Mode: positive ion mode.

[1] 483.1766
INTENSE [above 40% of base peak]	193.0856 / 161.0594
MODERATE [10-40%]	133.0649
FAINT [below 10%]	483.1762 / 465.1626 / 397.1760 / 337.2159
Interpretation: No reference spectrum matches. Tentative formulas, best first: C25H27N2O8+ (score 0.37, explains 69%). RT = 6.1 min

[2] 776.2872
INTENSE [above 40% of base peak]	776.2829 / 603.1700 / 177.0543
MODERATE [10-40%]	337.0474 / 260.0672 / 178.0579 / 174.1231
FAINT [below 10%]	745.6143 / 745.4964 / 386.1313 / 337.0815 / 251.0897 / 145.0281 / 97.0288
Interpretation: Likely formula C34H44O19 ([M+NH4]+, ion C34H48NO19+). What was isolated is the M+2 isotope of that ion. Confidence 0.83. RT = 4.9 min

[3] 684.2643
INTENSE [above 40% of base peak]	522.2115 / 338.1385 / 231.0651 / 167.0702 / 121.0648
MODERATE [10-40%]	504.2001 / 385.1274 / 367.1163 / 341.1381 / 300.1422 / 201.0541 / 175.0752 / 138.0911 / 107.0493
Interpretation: Best ion formula, uncertain: C35H42NO13+. Confidence 0.61. RT = 4.6 min.
Assigned peaks: m/z 107.0493 C7H7O+ | m/z 121.0648 C8H9O+ | m/z 138.0911 C8H12NO+ | m/z 167.0702 C9H11O3+ | m/z 175.0752 C11H11O2+ | m/z 201.0541 C12H9O3+ | m/z 231.0651 C13H11O4+ | m/z 338.1385 C20H20NO4+ | m/z 341.1381 C20H21O5+ | m/z 367.1163 C21H19O6+ | m/z 385.1274 C21H21O7+ | m/z 504.2001 C29H30NO7+ | m/z 522.2115 C29H32NO8+

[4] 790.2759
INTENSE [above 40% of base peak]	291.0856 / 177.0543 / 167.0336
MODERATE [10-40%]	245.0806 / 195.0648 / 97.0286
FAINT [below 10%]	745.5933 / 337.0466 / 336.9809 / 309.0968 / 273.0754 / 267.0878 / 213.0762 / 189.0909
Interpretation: Best ion formula, uncertain: C34H48NO20+. Confidence 0.86. RT = 4.7 min.
Assigned peaks: m/z 97.0286 C5H5O2+ | m/z 167.0336 C8H7O4+ | m/z 177.0543 C10H9O3+ | m/z 189.0909 C12H13O2+ | m/z 195.0648 C10H11O4+ | m/z 213.0762 C10H13O5+ | m/z 245.0806 C14H13O4+ | m/z 273.0754 C15H13O5+ | m/z 291.0856 C15H15O6+ | m/z 309.0968 C15H17O7+

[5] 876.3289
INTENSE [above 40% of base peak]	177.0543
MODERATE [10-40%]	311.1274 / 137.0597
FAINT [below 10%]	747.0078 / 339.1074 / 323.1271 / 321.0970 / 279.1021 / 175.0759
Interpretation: Best ion formula, uncertain: C42H54NO19+. Confidence 0.70. RT = 4.9 min.
Assigned peaks: m/z 137.0597 C8H9O2+ | m/z 175.0759 C11H11O2+ | m/z 177.0543 C10H9O3+ | m/z 279.1021 C18H15O3+ | m/z 311.1274 C19H19O4+ | m/z 321.0970 C16H17O7+ | m/z 323.1271 C20H19O4+ | m/z 339.1074 C16H19O8+

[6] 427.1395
INTENSE [above 40% of base peak]	177.0543
MODERATE [10-40%]	233.0803 / 195.0648 / 145.0282
FAINT [below 10%]	303.0856
Interpretation: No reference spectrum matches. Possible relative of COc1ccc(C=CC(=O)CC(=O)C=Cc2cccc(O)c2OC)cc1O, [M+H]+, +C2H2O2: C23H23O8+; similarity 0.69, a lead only. Tentative formulas, best first: C23H23O8+ (score 0.46, explains 95%). RT = 4.8 min

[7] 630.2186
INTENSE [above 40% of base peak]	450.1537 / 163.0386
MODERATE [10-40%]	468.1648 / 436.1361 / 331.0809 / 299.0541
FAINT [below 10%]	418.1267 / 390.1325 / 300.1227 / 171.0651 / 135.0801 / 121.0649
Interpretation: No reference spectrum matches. Tentative formulas, best first: C31H36NO13+ (score 0.57, explains 87%). If C31H36NO13+: fragment formulas: 468.1648 C25H26NO8+, 450.1537 C25H24NO7+, 418.1267 C24H20NO6+, 390.1325 C23H20NO5+, 331.0809 C17H15O7+, 300.1227 C17H18NO4+, 299.0541 C16H11O6+, 171.0651 C8H11O4+, 163.0386 C9H7O3+, 135.0801 C9H11O+, 121.0649 C8H9O+. Neutral losses: C6H10O5 to 468.1648, C6H12O6 to 450.1537. RT = 5.1 min

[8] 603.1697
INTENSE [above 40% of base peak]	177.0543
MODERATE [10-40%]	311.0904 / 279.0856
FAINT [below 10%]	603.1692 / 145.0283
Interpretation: Best ion formula, uncertain: C29H31O14+. Confidence 0.82. RT = 5.3 min.
Assigned peaks: m/z 145.0283 C9H5O2+ | m/z 177.0543 C10H9O3+ | m/z 279.0856 C14H15O6+ | m/z 311.0904 C18H15O5+ | m/z 603.1692 C29H31O14+ (precursor)

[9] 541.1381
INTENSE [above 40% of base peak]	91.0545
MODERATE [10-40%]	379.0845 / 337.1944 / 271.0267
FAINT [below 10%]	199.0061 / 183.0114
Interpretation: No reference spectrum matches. No confident formula. Neutral losses: C6H10O5 to 379.0845. Fragments with one fitting formula: 91.0545 C7H7+. Possible markers: 91.0545 (benzyl or tropylium). RT = 5.7 min

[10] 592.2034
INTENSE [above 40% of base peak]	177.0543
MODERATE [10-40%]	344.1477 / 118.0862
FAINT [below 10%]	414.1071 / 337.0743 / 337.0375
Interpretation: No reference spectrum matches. No confident formula. Fragments with one fitting formula: 118.0862 C5H12NO2+. RT = 5.0 min

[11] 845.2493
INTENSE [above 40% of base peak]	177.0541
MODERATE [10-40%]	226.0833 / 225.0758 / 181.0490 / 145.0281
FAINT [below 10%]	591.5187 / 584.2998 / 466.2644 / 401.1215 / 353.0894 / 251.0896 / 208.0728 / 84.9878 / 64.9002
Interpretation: Best ion formula, uncertain: C40H45O20+. Confidence 0.70. RT = 5.4 min.
Assigned peaks: m/z 145.0281 C9H5O2+ | m/z 177.0541 C10H9O3+ | m/z 181.0490 C9H9O4+ | m/z 225.0758 C11H13O5+ | m/z 226.0833 C11H14O5+• | m/z 401.1215 C21H21O8+

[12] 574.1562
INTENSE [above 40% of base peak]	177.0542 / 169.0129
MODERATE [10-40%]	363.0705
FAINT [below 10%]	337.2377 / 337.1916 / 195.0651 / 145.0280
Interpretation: Best ion formula, uncertain: C27H28NO13+. Confidence 0.66. RT = 5.9 min.
Assigned peaks: m/z 145.0280 C9H5O2+ | m/z 169.0129 C7H5O5+ | m/z 177.0542 C10H9O3+ | m/z 195.0651 C10H11O4+ | m/z 363.0705 C17H15O9+

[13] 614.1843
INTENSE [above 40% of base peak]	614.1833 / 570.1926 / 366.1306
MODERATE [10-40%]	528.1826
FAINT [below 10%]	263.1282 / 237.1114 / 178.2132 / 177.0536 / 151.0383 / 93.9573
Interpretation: Best ion formula, uncertain: C28H33NNaO13+. Confidence 0.74. RT = 5.1 min.
Assigned peaks: m/z 151.0383 C8H7O3+ | m/z 177.0536 C10H9O3+ | m/z 237.1114 C13H17O4+ | m/z 263.1282 C15H19O4+ | m/z 366.1306 C19H21NNaO5+ | m/z 528.1826 C25H31NNaO10+ loss of C3H2O3 | m/z 570.1926 C27H33NNaO11+ loss of CO2 | m/z 614.1833 C28H33NNaO13+ (precursor)

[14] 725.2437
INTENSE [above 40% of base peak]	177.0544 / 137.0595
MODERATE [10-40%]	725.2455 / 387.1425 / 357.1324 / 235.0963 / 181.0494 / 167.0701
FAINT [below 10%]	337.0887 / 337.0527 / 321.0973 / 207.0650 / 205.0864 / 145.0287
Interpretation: Best ion formula, uncertain: C37H41O15+. Confidence 0.65. RT = 5.2 min.
Assigned peaks: m/z 137.0595 C8H9O2+ | m/z 145.0287 C9H5O2+ | m/z 167.0701 C9H11O3+ | m/z 177.0544 C10H9O3+ | m/z 181.0494 C9H9O4+ | m/z 205.0864 C12H13O3+ | m/z 207.0650 C11H11O4+ | m/z 235.0963 C13H15O4+ | m/z 321.0973 C16H17O7+ | m/z 357.1324 C20H21O6+ | m/z 387.1425 C21H23O7+ | m/z 725.2455 C37H41O15+ (precursor)

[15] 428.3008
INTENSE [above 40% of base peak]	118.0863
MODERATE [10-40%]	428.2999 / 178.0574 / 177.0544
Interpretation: Best ion formula, uncertain: C23H42NO6+. Confidence 0.68. RT = 5.3 min.
Assigned peaks: m/z 118.0863 C5H12NO2+ | m/z 177.0544 C10H9O3+ | m/z 428.2999 C23H42NO6+ (precursor)

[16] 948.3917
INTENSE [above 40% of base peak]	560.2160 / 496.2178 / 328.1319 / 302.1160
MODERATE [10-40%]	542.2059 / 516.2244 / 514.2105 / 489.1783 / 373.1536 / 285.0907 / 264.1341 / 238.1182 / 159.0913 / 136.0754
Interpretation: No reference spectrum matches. No confident formula. Fragments with one fitting formula: 159.0913 C10H11N2+, 136.0754 C8H10NO+. Possible markers: 159.0913 (tryptophan immonium), 136.0754 (tyrosine immonium). RT = 5.0 min

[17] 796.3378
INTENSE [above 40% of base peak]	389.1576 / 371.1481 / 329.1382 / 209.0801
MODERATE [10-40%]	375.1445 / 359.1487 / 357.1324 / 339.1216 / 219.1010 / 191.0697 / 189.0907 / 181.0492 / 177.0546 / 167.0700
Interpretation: Likely formula C38H50O17 ([M+NH4]+, ion C38H54NO17+). A better scan would help confirm this. Confidence 0.88. RT = 4.8 min.
Assigned peaks: m/z 167.0700 C9H11O3+ | m/z 177.0546 C10H9O3+ | m/z 181.0492 C9H9O4+ | m/z 189.0907 C12H13O2+ | m/z 191.0697 C11H11O3+ | m/z 209.0801 C11H13O4+ | m/z 219.1010 C13H15O3+ | m/z 329.1382 C19H21O5+ | m/z 339.1216 C20H19O5+ | m/z 357.1324 C20H21O6+ | m/z 359.1487 C20H23O6+ | m/z 371.1481 C21H23O6+ | m/z 375.1445 C20H23O7+

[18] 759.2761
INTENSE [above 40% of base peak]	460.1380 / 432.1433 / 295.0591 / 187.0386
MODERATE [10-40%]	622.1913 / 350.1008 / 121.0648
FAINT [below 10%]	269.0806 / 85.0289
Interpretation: Likely formula C40H42N2O13 ([M+H]+, ion C40H43N2O13+). Confidence 0.85. RT = 4.6 min.
Assigned peaks: m/z 85.0289 C4H5O2+ | m/z 121.0648 C8H9O+ | m/z 187.0386 C11H7O3+ | m/z 269.0806 C16H13O4+ | m/z 295.0591 C17H11O5+ | m/z 350.1008 C20H16NO5+ | m/z 432.1433 C25H22NO6+ | m/z 460.1380 C26H22NO7+ | m/z 622.1913 C32H32NO12+

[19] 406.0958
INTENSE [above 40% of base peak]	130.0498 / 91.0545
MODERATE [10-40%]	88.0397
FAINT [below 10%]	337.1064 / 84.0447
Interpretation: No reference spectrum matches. Tentative formulas, best first: C19H20NO7S+ (score 0.26, explains 70%). Fragments with one fitting formula: 130.0498 C5H8NO3+, 91.0545 C7H7+, 88.0397 C3H6NO2+, 84.0447 C4H6NO+. Possible markers: 91.0545 (benzyl or tropylium). RT = 5.6 min

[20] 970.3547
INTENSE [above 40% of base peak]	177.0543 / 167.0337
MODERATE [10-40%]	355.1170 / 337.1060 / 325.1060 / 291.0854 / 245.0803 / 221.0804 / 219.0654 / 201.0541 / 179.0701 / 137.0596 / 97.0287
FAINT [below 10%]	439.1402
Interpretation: Best ion formula, uncertain: C44H60NO23+. This ion alone may not settle the call. Confidence 0.61. RT = 4.7 min.
Assigned peaks: m/z 97.0287 C5H5O2+ | m/z 137.0596 C8H9O2+ | m/z 167.0337 C8H7O4+ | m/z 177.0543 C10H9O3+ | m/z 179.0701 C10H11O3+ | m/z 201.0541 C12H9O3+ | m/z 219.0654 C12H11O4+ | m/z 221.0804 C12H13O4+ | m/z 245.0803 C14H13O4+ | m/z 291.0854 C15H15O6+ | m/z 325.1060 C19H17O5+ | m/z 337.1060 C20H17O5+ | m/z 355.1170 C20H19O6+

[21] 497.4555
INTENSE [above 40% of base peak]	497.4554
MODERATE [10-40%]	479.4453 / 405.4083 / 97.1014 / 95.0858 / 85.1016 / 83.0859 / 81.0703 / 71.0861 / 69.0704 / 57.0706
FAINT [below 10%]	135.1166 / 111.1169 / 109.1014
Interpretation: Ion formula C31H61O4+; adduct and structure open. Confidence 0.98. RT = 8.2 min.
Assigned peaks: m/z 57.0706 C4H9+ | m/z 69.0704 C5H9+ | m/z 71.0861 C5H11+ | m/z 81.0703 C6H9+ | m/z 83.0859 C6H11+ | m/z 85.1016 C6H13+ | m/z 95.0858 C7H11+ | m/z 97.1014 C7H13+ | m/z 109.1014 C8H13+ | m/z 111.1169 C8H15+ | m/z 135.1166 C10H15+ | m/z 405.4083 C28H53O+ loss of C3H8O3 | m/z 479.4453 C31H59O3+ loss of H2O | m/z 497.4554 C31H61O4+ (precursor)

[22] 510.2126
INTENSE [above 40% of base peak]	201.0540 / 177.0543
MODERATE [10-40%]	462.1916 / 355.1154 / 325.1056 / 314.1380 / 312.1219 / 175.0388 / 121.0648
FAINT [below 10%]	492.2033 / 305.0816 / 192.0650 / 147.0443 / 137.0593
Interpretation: [M+H]+ of C28H31NO8; a weak lead is Erythro-canabisine H, COc1cc(C(O)C(CO)Oc2ccc(C=CC(=O)NCCc3ccc(O)cc3)cc2OC)ccc1O or something close to it. Confidence 0.52. RT = 5.4 min.
Assigned peaks: m/z 121.0648 C8H9O+ | m/z 137.0593 C8H9O2+ | m/z 147.0443 C9H7O2+ | m/z 175.0388 C10H7O3+ | m/z 177.0543 C10H9O3+ | m/z 192.0650 C10H10NO3+ | m/z 201.0540 C12H9O3+ | m/z 305.0816 C19H13O4+ | m/z 312.1219 C18H18NO4+ | m/z 314.1380 C18H20NO4+ | m/z 325.1056 C19H17O5+ | m/z 462.1916 C27H28NO6+ loss of CH4O2
Ranked candidates for C28H31NO8 [M+H]+: Erythro-canabisine H, COc1cc(C(O)C(CO)Oc2ccc(C=CC(=O)NCCc3ccc(O)cc3)cc2OC)ccc1O (0.44) | other (0.56)

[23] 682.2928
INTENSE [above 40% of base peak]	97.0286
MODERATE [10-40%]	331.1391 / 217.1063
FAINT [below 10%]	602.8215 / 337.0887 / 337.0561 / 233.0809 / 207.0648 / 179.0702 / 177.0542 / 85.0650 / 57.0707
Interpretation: Best ion formula, uncertain: C29H48NO17+. A better scan would help confirm this. Confidence 0.73. RT = 5.1 min.
Assigned peaks: m/z 57.0707 C4H9+ | m/z 85.0650 C5H9O+ | m/z 97.0286 C5H5O2+ | m/z 177.0542 C10H9O3+ | m/z 179.0702 C10H11O3+ | m/z 207.0648 C11H11O4+ | m/z 217.1063 C10H17O5+ | m/z 233.0809 C13H13O4+ | m/z 331.1391 C15H23O8+ | m/z 337.0561 C15H13O9+

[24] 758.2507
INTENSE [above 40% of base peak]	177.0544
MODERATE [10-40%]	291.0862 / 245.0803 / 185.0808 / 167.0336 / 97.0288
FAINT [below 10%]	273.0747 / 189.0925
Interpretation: Likely formula C33H40O19 ([M+NH4]+, ion C33H44NO19+). Confidence 0.84. RT = 5.4 min.
Assigned peaks: m/z 97.0288 C5H5O2+ | m/z 167.0336 C8H7O4+ | m/z 177.0544 C10H9O3+ | m/z 185.0808 C9H13O4+ | m/z 245.0803 C14H13O4+ | m/z 273.0747 C15H13O5+ | m/z 291.0862 C15H15O6+

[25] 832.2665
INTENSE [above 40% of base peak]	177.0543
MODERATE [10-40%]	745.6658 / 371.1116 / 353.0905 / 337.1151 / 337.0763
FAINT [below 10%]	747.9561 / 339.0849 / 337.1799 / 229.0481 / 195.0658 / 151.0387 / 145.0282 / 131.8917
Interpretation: Best ion formula, uncertain: C39H46NO19+. This ion alone may not settle the call. Confidence 0.78. RT = 5.4 min.
Assigned peaks: m/z 145.0282 C9H5O2+ | m/z 151.0387 C8H7O3+ | m/z 177.0543 C10H9O3+ | m/z 195.0658 C10H11O4+ | m/z 337.0763 C12H17O11+ | m/z 337.1151 C16H19NO7+• | m/z 337.1799 C22H25O3+ | m/z 339.0849 C19H15O6+ | m/z 371.1116 C20H19O7+

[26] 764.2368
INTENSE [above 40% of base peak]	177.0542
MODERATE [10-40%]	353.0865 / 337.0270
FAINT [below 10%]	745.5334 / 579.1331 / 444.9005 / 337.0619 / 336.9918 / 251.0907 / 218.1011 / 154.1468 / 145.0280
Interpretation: Best ion formula, uncertain: C33H43NNaO18+. This ion alone may not settle the call. Confidence 0.55. RT = 5.3 min.
Assigned peaks: m/z 145.0280 C9H5O2+ | m/z 177.0542 C10H9O3+ | m/z 218.1011 C9H16NO5+ | m/z 251.0907 C13H15O5+ | m/z 353.0865 C16H17O9+

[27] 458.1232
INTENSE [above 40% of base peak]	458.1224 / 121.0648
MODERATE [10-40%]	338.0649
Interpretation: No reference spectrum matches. Tentative formulas, best first: C26H20NO7+ (score 0.86, explains 76%). The first would be C26H19NO7 as [M+H]+. If C26H20NO7+: main product ions: 338.0649 C18H12NO6+, 121.0648 C8H9O+. RT = 5.3 min

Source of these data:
Source: Atriplex canescens
Instrument: Orbitrap Fusion
Study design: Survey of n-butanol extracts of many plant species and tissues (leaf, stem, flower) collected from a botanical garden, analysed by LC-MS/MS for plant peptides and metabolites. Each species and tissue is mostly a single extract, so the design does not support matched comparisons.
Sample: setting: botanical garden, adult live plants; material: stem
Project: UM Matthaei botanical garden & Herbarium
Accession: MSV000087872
